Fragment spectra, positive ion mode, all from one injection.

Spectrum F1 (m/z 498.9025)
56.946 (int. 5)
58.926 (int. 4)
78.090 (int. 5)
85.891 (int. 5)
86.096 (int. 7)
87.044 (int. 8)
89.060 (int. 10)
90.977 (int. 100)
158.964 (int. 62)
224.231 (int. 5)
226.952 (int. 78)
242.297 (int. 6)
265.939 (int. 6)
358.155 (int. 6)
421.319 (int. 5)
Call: Reads as salt cluster ion (C7H3O10F6Na6+). Retention 380 s.

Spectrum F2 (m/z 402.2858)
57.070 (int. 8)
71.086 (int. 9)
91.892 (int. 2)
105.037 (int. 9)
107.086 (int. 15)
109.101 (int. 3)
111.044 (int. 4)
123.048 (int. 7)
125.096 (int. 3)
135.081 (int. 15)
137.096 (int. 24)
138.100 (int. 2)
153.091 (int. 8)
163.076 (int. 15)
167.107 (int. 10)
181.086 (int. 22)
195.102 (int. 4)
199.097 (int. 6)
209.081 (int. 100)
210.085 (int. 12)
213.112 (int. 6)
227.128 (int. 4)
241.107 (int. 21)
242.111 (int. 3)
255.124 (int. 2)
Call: Tentative composition C21H40NO6+. Retention 381 s.

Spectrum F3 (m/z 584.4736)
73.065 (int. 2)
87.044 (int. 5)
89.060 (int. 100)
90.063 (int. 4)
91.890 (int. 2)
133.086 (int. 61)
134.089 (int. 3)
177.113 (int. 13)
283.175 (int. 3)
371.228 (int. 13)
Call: [M+NH4]+ of C30H62O9; a weak lead is CCCCCCCCCCCCCCOCCOCCOCCOCCOCCOCCOCCOCCO or something close to it. Class: Organooxygen compounds. Retention 382 s.
Structure candidates for C30H62O9 [M+NH4]+, most likely first: CCCCCCCCCCCCCCOCCOCCOCCOCCOCCOCCOCCOCCO 0.59; none of these 0.41

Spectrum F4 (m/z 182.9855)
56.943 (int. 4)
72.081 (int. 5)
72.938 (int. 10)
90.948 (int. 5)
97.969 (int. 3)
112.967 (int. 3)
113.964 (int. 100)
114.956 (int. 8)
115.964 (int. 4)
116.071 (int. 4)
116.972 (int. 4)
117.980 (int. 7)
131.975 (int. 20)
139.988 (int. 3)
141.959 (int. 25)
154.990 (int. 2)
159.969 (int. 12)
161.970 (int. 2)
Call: Reads as inorganic or metal-containing ion. Retention 377 s.

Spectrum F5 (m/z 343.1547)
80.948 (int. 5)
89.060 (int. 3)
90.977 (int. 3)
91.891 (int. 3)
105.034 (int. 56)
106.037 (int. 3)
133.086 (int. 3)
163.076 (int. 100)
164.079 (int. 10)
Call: Tentatively Di(propylene glycol) dibenzoate, CC(COCC(C)OC(=O)c1ccccc1)OC(=O)c1ccccc1 (C20H22O5, [M+H]+). Class: Benzene and substituted derivatives. Retention 382 s.
Structure candidates for C20H22O5 [M+H]+, most likely first: Di(propylene glycol) dibenzoate, CC(COCC(C)OC(=O)c1ccccc1)OC(=O)c1ccccc1 0.60; 2-(2-benzoyloxypropoxy)propyl benzoate, CC(COC(=O)c1ccccc1)OCC(C)OC(=O)c1ccccc1 0.11; 3-(3-benzoyloxypropoxy)propyl benzoate, O=C(OCCCOCCCOC(=O)c1ccccc1)c1ccccc1 0.10; 2-(1-benzoyloxypropan-2-yloxy)propyl benzoate, CC(COC(=O)c1ccccc1)OC(C)COC(=O)c1ccccc1 0.09; none of these 0.10

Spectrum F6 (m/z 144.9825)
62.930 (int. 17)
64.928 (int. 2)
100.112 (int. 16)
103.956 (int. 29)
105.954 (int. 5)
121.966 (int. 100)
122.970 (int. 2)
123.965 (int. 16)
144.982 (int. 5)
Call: Reads as inorganic or metal-containing ion. Retention 376 s.

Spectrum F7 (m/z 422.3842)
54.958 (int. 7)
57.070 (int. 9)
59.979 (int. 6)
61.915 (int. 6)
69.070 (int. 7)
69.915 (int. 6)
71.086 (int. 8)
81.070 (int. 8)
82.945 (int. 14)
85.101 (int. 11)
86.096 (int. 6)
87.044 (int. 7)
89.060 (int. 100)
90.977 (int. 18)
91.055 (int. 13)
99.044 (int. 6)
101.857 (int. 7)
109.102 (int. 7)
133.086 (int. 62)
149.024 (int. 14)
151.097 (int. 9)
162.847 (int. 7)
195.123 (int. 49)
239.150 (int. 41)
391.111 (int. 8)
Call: Tentative composition C23H52NO5+. Retention 370 s.

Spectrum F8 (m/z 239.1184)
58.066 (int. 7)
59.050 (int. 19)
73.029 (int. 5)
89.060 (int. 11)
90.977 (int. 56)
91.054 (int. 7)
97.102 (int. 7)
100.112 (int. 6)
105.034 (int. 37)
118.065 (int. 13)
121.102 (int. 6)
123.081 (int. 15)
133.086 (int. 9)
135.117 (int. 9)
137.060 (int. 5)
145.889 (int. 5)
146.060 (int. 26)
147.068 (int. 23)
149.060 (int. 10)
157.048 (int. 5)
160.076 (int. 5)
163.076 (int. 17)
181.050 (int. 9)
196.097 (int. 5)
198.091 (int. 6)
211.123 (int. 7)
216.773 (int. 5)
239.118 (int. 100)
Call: Neutral losses: CO to 211.123. Tentative composition C15H15N2O+. The call may need more than this one scan. Retention 379 s.

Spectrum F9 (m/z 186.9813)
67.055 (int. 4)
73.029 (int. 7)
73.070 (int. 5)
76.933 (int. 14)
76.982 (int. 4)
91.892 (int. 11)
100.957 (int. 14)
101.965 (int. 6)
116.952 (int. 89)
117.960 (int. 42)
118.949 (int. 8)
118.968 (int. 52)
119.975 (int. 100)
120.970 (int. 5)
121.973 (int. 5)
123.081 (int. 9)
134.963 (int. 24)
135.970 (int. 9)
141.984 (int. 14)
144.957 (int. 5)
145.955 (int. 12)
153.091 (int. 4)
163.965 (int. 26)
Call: Reads as inorganic or metal-containing ion. Retention 380 s.

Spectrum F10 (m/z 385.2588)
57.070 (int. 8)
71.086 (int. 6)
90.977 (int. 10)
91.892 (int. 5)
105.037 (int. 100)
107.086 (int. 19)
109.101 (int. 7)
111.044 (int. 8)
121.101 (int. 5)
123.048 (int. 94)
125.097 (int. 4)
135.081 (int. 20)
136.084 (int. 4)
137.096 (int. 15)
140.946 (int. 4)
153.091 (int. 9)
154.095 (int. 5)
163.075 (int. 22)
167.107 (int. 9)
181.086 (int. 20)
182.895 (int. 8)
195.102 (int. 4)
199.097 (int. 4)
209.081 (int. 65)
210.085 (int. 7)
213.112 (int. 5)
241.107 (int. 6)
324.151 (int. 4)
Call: The ion is C21H37O6+. A better scan would help confirm this. Some main peaks are unassigned, so the spectrum may be mixed. Retention 381 s.

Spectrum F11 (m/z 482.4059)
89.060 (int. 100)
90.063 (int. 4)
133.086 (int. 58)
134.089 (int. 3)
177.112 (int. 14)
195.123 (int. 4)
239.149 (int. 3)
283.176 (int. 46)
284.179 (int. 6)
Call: C25H56NO7+; most likely C25H52O7 as [M+NH4]+. No structure assigned. Class: Organooxygen compounds. Retention 367 s.
Structure candidates for C25H52O7 [M+NH4]+, most likely first: CCCCCCCCCCCCCOCCOCCOCCOCCOCCOCCO 0.27; CCCCCCCCCCCC(C)OCCOCCOCCOCCOCCOCCO (in silico) 0.08; none of these 0.65

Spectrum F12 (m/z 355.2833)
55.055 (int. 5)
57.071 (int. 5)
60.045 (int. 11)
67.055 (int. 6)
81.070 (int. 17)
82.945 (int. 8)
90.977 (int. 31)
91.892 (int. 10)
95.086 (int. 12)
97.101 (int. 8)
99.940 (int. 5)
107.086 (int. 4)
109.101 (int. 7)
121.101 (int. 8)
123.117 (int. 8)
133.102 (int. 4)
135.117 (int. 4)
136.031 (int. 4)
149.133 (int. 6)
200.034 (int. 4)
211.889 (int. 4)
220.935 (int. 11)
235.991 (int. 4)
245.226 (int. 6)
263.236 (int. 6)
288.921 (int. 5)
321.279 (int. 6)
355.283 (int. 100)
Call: Tentative composition C19H40NaO4+. This ion alone may not settle the call. Retention 368 s.

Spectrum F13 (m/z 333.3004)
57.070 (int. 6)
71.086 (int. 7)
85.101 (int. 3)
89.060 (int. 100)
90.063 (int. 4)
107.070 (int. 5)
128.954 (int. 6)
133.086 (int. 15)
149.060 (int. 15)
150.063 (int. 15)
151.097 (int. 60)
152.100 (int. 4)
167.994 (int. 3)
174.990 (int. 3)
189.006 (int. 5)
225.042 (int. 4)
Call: [M+H]+ of C19H40O4; a weak lead is 2-[2-(2-tridecoxyethoxy)ethoxy]ethanol, CCCCCCCCCCCCCOCCOCCOCCO or something close to it. Class: Organooxygen compounds. Retention 371 s.
Structure candidates for C19H40O4 [M+H]+, most likely first: 2-[2-(2-tridecoxyethoxy)ethoxy]ethanol, CCCCCCCCCCCCCOCCOCCOCCO 0.68; none of these 0.32

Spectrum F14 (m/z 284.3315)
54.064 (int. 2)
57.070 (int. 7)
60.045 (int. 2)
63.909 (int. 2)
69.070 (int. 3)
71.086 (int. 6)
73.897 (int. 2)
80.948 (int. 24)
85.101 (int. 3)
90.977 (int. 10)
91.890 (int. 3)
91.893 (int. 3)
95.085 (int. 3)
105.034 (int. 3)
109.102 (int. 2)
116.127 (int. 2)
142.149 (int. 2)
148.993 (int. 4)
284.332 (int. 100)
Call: Tentative composition C19H42N+. A better scan would help confirm this. Retention 368 s.

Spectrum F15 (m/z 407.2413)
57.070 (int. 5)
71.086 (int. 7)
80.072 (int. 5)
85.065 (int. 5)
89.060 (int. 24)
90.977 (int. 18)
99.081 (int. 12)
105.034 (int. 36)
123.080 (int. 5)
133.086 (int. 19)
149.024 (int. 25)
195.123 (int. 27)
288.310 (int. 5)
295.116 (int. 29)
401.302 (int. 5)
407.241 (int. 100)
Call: Tentative composition C21H36NaO6+. This ion alone may not settle the call. Retention 380 s.

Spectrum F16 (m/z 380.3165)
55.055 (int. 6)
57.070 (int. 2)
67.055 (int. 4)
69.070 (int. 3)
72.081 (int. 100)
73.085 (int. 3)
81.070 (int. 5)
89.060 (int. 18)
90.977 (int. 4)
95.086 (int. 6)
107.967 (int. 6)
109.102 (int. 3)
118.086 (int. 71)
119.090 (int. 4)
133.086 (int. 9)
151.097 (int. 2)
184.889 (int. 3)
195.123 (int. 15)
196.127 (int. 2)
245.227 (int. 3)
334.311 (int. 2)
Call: C23H42NO3+; most likely C23H41NO3 as [M+H]+. No structure assigned. Retention 378 s.

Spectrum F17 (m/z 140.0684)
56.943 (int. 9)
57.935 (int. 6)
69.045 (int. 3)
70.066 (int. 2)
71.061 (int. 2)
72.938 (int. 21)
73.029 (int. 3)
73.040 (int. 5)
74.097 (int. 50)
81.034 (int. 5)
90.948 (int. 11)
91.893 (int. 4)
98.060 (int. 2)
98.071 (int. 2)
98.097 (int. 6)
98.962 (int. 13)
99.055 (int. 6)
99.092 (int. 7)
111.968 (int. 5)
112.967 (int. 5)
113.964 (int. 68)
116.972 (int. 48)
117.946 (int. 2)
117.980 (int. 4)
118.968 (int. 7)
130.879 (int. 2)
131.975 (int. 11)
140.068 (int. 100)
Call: By mass alone: 99.055 C4H7N2O+, 73.040 C2H5N2O+. Retention 372 s.

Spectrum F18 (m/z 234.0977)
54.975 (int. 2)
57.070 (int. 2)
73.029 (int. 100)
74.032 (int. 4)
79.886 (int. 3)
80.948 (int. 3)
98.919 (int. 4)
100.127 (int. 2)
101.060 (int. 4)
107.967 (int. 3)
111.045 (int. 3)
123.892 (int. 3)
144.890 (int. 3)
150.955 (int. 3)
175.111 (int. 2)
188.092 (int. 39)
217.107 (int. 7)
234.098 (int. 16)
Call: Neutral losses: CH2O2 to 188.092. C9H16NO6+; most likely C9H15NO6 as [M+H]+. No structure assigned. Class: Carboxylic acids and derivatives. A better scan would help confirm this. Retention 368 s.
Structure candidates for C9H15NO6 [M+H]+, most likely first: 2-[bis(2-formyloxyethyl)amino]ethyl formate, O=COCCN(CCOC=O)CCOC=O 0.41; 3-[bis(2-formyloxyethyl)amino]propanoic acid, O=COCCN(CCOC=O)CCC(=O)O 0.04; none of these 0.55

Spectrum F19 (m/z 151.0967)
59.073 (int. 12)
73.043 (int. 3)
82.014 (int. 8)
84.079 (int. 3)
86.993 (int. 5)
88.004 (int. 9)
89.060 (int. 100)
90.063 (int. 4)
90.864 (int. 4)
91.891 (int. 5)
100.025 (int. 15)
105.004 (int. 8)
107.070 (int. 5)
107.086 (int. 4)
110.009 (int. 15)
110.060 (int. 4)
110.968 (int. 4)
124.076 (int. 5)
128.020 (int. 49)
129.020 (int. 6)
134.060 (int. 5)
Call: [M+H]+ of C6H14O4, probably Triethylene glycol, OCCOCCOCCO. Class: Organooxygen compounds. Retention 370 s.
Structure candidates for C6H14O4 [M+H]+, most likely first: Triethylene glycol, OCCOCCOCCO 0.76; none of these 0.24

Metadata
Sample origin: Mus musculus
Acquired on: Q Exactive
Study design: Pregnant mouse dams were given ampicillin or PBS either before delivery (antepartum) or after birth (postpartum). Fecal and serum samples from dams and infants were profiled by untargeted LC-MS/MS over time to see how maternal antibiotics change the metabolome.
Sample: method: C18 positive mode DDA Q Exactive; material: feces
Project: Maternal Infant Mouse Antibiotics
